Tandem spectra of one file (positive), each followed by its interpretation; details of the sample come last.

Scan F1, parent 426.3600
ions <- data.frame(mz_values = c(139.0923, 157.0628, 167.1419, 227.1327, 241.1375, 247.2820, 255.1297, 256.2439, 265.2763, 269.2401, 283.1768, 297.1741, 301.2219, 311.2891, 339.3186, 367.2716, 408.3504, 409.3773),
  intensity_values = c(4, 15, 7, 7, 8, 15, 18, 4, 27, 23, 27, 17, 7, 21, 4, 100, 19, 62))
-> Tentative composition C25H48NO4+. Elutes at 7.7 min.

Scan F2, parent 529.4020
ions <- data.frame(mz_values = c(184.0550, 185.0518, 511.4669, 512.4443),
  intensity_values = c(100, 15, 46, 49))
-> The ion is C32H53N2O4+. This scan alone may not settle the call. Much of the strong signal is not assigned to this ion. Elutes at 7.7 min.

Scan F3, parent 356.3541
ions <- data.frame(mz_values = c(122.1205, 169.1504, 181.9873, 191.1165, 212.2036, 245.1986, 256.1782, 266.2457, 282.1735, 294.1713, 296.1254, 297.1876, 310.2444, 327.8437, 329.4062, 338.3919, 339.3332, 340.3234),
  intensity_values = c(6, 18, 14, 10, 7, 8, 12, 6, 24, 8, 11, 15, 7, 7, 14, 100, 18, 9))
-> Tentative composition C22H46NO2+. Much of the strong signal is not assigned to this ion. Elutes at 7.7 min.

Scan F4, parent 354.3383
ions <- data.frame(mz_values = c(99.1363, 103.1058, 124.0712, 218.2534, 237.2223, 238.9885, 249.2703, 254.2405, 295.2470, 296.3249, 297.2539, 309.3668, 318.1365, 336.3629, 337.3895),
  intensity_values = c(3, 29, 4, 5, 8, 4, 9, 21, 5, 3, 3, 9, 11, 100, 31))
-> Tentative composition C22H44NO2+. This scan alone may not settle the call. Much of the strong signal is not assigned to this ion. Elutes at 7.8 min.

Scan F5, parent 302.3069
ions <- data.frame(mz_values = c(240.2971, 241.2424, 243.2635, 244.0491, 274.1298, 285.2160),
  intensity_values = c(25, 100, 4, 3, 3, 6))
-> Tentative composition C18H40NO2+. This scan alone may not settle the call. Much of the strong signal is not assigned to this ion. Elutes at 7.8 min.

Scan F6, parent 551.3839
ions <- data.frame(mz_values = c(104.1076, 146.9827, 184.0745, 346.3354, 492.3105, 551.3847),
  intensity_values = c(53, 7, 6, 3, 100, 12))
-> Tentative composition C32H52N2NaO4+. Another ion of the same compound would help confirm this. Estimated probability 0.71. Elutes at 7.9 min.
Peak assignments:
- 551.3847 C32H52N2NaO4+ precursor
- 492.3105 C29H43NNaO4+
- 184.0745 C10H11NNaO+
- 104.1076 C5H14NO+

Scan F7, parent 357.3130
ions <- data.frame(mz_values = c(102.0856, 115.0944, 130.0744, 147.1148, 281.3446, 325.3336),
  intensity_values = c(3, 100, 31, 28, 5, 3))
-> Tentative composition C20H41N2O3+. Much of the strong signal is not assigned to this ion. Elutes at 8.0 min.

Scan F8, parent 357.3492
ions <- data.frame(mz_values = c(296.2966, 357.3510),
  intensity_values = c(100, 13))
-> Likely formula C21H44N2O2 ([M+H]+, ion C21H45N2O2+). This scan alone may not settle the call. Estimated probability 0.91. Elutes at 8.2 min.
Peak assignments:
- 357.3510 C21H45N2O2+ precursor
- 296.2966 C19H38NO+
Possible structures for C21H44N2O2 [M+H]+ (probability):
- 3-(hexadecanoylamino)-N,N-dimethylpropan-1-amine oxide, CCCCCCCCCCCCCCCC(=O)NCCC[N+](C)(C)[O-] (45%)
- none of these (55%)

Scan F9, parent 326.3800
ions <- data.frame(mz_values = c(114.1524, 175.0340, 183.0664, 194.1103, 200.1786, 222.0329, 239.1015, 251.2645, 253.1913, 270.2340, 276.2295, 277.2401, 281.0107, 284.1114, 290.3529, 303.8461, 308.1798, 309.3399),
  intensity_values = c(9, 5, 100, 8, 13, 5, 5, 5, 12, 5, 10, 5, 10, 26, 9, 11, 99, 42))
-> Tentative composition C22H48N+. Much of the strong signal is not assigned to this ion. Elutes at 8.3 min.

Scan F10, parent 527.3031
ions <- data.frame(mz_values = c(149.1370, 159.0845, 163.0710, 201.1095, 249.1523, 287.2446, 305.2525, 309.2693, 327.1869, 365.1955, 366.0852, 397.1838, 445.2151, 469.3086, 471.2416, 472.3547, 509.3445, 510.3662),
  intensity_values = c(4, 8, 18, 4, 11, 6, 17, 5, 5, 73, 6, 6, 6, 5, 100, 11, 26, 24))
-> Tentative composition C31H43O7+. This scan alone may not settle the call. Elutes at 8.3 min.

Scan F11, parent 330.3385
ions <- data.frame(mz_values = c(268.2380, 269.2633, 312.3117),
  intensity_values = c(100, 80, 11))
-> Tentative composition C20H44NO2+. Much of the strong signal is not assigned to this ion. Elutes at 8.4 min.

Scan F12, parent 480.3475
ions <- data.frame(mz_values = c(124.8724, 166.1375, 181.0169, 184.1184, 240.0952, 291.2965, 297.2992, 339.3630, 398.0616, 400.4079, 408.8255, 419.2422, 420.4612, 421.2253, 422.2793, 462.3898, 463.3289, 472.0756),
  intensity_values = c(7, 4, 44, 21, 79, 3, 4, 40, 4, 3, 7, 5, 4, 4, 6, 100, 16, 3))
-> Tentative composition C24H51NO6P+. Elutes at 8.4 min.

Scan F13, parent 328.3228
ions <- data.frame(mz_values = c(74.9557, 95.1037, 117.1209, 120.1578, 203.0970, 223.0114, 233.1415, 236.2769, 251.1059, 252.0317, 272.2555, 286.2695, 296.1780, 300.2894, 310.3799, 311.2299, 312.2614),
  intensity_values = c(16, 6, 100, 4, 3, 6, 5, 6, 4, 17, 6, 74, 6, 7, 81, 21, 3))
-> The ion is C20H42NO2+. Much of the strong signal is not assigned to this ion. Elutes at 8.4 min.

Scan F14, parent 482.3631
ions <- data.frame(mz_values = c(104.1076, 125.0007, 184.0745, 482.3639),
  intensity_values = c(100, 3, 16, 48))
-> Likely the lipid LPC O-16:0 (C24H52NO6P, [M+H]+). Estimated probability 0.84. Elutes at 8.5 min.
Peak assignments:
- 482.3639 C24H53NO6P+ precursor
- 184.0745 C5H15NO4P+
- 104.1076 C5H14NO+

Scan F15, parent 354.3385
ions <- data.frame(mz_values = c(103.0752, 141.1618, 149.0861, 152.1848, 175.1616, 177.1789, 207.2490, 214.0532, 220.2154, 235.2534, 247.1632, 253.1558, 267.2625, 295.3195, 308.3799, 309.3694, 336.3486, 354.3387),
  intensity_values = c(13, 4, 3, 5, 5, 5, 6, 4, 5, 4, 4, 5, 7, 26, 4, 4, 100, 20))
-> Tentative composition C22H44NO2+. This scan alone may not settle the call. Much of the strong signal is not assigned to this ion. Elutes at 8.5 min.

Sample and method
Organism or sample type: Homo sapiens
MS platform: LTQ Orbitrap Velos
Study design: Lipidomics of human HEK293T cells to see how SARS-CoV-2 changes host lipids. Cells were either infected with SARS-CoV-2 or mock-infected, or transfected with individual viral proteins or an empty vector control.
Strain: HEK293T
Time: 48 h
Material: cells
Treatment: viral protein NSP1 plasmid
Title: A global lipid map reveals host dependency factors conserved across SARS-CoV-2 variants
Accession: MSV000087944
